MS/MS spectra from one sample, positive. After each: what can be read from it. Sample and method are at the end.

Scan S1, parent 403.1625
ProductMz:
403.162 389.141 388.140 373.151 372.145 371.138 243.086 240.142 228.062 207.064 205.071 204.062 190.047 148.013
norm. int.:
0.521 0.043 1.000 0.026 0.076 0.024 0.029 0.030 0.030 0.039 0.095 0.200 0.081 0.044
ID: C22H24N2NaO4+; most likely C22H24N2O4 as [M+Na]+. No structure assigned. Confidence 0.83. RT = 11.9 min

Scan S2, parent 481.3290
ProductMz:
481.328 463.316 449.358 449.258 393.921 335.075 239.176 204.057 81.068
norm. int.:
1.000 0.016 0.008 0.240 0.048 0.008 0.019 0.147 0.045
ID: The ion is C29H46NaO4+. Another ion of the same compound would help confirm this. RT = 11.9 min

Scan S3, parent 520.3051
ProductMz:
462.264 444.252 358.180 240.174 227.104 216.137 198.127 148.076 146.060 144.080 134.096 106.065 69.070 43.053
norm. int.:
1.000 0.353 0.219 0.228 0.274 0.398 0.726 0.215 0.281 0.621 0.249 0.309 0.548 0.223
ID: Ion formula probably C32H42NO5+. A better scan would help confirm this. Confidence 0.81. RT = 12.1 min

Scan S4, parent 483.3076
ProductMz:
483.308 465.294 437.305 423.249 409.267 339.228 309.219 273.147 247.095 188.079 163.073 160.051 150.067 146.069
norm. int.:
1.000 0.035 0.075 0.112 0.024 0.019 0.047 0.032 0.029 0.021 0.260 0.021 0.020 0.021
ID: C28H44NaO5+; most likely C28H44O5 as [M+Na]+. No structure assigned. Confidence 0.78. RT = 12.1 min

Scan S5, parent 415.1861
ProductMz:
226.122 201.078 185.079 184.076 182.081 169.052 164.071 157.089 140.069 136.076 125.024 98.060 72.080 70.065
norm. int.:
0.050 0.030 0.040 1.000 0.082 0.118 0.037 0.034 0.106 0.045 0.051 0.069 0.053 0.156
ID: Small ions: 125.024 C6H5O3+, 98.060 C5H8NO+, 72.080 C4H10N+, 70.065 C4H8N+. Commonly read as 70.065 (proline immonium), though other structures fit. RT = 12.2 min

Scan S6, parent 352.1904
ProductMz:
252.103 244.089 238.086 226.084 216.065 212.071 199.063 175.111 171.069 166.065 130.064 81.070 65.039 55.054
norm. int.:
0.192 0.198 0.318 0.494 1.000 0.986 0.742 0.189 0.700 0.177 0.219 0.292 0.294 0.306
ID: Ion formula probably C22H26NO3+. Confidence 0.81. RT = 12.2 min

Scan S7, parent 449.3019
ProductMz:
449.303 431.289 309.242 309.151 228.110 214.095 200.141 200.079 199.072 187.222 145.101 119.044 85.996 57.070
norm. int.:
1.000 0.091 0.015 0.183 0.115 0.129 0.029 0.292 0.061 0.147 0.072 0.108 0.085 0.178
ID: Ion formula probably C28H42NaO3+. Another ion of the same compound would help confirm this. RT = 12.2 min

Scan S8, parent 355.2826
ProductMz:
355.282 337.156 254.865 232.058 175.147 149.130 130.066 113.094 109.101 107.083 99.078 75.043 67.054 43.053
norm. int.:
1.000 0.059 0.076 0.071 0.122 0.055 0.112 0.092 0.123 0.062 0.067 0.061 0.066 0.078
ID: The ion is C21H39O4+. A better scan would help confirm this. RT = 12.3 min

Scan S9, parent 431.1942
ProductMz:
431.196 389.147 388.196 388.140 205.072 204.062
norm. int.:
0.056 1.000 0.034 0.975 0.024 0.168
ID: Neutral losses: C3H6 to 389.147. C24H28N2NaO4+; most likely C24H28N2O4 as [M+Na]+. No structure assigned. Another ion of the same compound would help confirm this. Confidence 0.82. RT = 12.4 min

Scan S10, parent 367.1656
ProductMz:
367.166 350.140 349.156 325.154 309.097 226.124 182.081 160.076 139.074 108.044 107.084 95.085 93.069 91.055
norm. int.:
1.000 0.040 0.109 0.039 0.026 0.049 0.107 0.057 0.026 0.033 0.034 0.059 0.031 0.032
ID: Neutral losses: NH3 to 350.140, H2O to 349.156. Ion formula probably C21H23N2O4+. Confidence 0.78. RT = 12.4 min

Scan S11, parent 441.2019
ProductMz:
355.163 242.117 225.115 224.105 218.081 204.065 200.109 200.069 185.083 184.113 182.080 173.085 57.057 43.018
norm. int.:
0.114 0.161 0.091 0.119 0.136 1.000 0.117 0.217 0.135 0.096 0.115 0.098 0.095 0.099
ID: Ion formula probably C24H29N2O6+. Confidence 0.53. RT = 12.5 min

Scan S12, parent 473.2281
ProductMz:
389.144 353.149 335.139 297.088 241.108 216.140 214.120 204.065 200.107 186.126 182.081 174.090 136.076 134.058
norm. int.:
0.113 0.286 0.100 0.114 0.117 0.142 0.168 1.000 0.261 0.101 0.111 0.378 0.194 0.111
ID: The ion is C25H33N2O7+. A better scan would help confirm this. Confidence 0.93. RT = 12.5 min

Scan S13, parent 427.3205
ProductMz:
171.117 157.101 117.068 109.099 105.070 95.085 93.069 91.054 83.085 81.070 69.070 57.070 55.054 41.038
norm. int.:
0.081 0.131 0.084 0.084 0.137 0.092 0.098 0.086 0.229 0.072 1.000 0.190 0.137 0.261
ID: C28H43O3+; most likely C28H42O3 as [M+H]+. No structure assigned. Confidence 0.82. RT = 12.5 min

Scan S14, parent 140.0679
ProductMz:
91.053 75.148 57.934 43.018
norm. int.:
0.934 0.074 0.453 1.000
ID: The ion is C5H11NNaO2+. A better scan would help confirm this. RT = 12.7 min

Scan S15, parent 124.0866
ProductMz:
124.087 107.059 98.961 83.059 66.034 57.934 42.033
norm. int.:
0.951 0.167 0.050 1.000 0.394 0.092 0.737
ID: The ion is C6H10N3+. Class: Organonitrogen compounds. A better scan would help confirm this. Confidence 0.98. RT = 12.7 min

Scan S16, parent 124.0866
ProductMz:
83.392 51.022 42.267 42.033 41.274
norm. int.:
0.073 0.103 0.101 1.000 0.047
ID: C6H10N3+; most likely C6H9N3 as [M+H]+. No structure assigned. Confidence 0.98. RT = 12.7 min

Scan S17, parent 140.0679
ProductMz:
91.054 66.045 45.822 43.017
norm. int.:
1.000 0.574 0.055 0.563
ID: C5H11NNaO2+; most likely C5H11NO2 as [M+Na]+. No structure assigned. A better scan would help confirm this. Confidence 0.71. RT = 12.7 min.
Possible structures for C5H11NO2 [M+Na]+ (probability): 4-Methylmorpholine-N-oxide, C[N+]1([O-])CCOCC1, p=12%; Isovaline, CCC(C)(N)C(=O)O, p=5%; 5-aminopentanoate, NCCCCC(=O)O, p=3%; something else, p=80%

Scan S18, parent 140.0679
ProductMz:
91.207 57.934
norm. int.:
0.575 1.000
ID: Ion formula probably C5H11NNaO2+. A better scan would help confirm this. Some main peaks are unassigned, so the spectrum may be mixed. RT = 12.8 min

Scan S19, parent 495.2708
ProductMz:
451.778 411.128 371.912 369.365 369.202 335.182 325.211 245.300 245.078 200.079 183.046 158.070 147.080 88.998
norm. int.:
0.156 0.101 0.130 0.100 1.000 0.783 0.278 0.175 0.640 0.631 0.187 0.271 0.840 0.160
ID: Ion formula probably C28H40NaO6+. A better scan would help confirm this. Confidence 0.75. RT = 12.9 min

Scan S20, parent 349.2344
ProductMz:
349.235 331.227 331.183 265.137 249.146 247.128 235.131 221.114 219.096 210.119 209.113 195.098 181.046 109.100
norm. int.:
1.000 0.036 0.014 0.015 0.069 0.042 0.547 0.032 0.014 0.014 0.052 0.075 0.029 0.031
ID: Ion formula probably C19H34NaO4+. Another ion of the same compound would help confirm this. Confidence 0.88. RT = 12.9 min

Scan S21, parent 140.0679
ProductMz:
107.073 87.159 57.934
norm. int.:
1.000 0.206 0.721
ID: Ion formula probably C5H11NNaO2+. A better scan would help confirm this. Some main peaks are unassigned, so the spectrum may be mixed. RT = 13.2 min

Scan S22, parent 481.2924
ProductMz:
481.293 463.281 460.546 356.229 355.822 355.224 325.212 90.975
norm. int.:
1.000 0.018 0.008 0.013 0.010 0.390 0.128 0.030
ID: C28H42NaO5+; most likely C28H42O5 as [M+Na]+. No structure assigned. A better scan would help confirm this. Confidence 0.74. RT = 13.3 min.
Possible structures for C28H42O5 [M+Na]+ (probability): Chaxine B, CC(C)C(C)C=CC(C)C1CCC2C(=CC(=O)OC3(C)CCC(O)CC3=O)C(=O)CCC21C, p=29%; something else, p=71%

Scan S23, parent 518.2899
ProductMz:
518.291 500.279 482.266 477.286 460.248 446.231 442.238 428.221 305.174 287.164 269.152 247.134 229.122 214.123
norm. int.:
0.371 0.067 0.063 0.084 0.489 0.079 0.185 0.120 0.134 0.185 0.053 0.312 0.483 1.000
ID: C32H40NO5+; most likely C32H39NO5 as [M+H]+. No structure assigned. Class: Naphthopyrans. Confidence 0.85. RT = 13.4 min

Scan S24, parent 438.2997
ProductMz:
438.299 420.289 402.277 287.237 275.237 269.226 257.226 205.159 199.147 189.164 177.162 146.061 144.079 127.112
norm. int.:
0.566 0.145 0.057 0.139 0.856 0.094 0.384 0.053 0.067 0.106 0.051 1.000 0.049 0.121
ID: Neutral losses: H2O to 420.289. C28H40NO3+; most likely C28H39NO3 as [M+H]+. No structure assigned. Confidence 0.84. RT = 13.5 min

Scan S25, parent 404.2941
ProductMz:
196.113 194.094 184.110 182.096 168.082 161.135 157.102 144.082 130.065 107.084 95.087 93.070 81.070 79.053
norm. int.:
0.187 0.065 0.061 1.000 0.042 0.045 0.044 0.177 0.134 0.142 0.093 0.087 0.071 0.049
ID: C28H38NO+; most likely C28H37NO as [M+H]+. No structure assigned. Confidence 0.89. RT = 13.5 min.
Possible structures for C28H37NO [M+H]+ (probability): CC(C)(O)C1CC=C2C(CCC3(C)C2CCC2Cc4c([nH]c5ccccc45)C23C)C1, p=9%; CC(C)=CC1CC2(C)C(CCC3(C)C2CCC2Cc4c([nH]c5ccccc45)C23C)O1, p=4%; something else, p=87%

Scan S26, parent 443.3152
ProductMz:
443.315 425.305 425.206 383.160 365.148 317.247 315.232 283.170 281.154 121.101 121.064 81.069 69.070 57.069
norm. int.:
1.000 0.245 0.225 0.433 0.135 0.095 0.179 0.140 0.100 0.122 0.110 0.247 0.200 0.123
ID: Neutral losses: H2O to 425.305. Ion formula probably C28H43O4+. Confidence 0.81. RT = 13.6 min

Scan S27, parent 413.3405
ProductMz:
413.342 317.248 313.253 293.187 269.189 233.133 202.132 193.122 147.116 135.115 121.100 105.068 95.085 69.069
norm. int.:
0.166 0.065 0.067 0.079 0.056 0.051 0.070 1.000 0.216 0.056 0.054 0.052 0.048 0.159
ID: C28H45O2+; most likely C28H44O2 as [M+H]+. No structure assigned. Confidence 0.77. RT = 13.6 min.
Possible structures for C28H44O2 [M+H]+ (probability): 1alpha-hydroxyvitamin D2, C=C1C(=CC=C2CCCC3(C)C2CCC3C(C)C=CC(C)C(C)C)CC(O)CC1O, p=36%; CC(C)C(C)C=CC(C)C1CCC2C3=CC(=O)C4CC(O)CCC4(C)C3CCC21C, p=17%; 25-hydroxyvitamin D2, C=C1CCC(O)CC1=CC=C1CCCC2(C)C1CCC2C(C)C=CC(C)C(C)(C)O, p=5%; something else, p=42%

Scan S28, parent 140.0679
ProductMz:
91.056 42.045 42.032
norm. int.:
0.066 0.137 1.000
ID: Ion formula probably C5H11NNaO2+. A better scan would help confirm this. Some main peaks are unassigned, so the spectrum may be mixed. RT = 13.7 min

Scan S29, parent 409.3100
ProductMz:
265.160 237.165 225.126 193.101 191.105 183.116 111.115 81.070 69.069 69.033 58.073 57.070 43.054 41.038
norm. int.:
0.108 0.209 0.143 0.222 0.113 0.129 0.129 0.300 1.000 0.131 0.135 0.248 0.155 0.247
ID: Ion formula probably C28H41O2+. Confidence 0.53. RT = 13.7 min

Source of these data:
Organism or sample type: Aspergillus section Flavi
Mass spectrometer: Agilent Quadrupole Time-of-Flight LC/MS
Run details: time: 7 days; medium: Czapek yeast agar (CYA); material: agar culture plugs; extract: isopropanol:ethyl acetate (1:3) with 1% formic acid
Dataset: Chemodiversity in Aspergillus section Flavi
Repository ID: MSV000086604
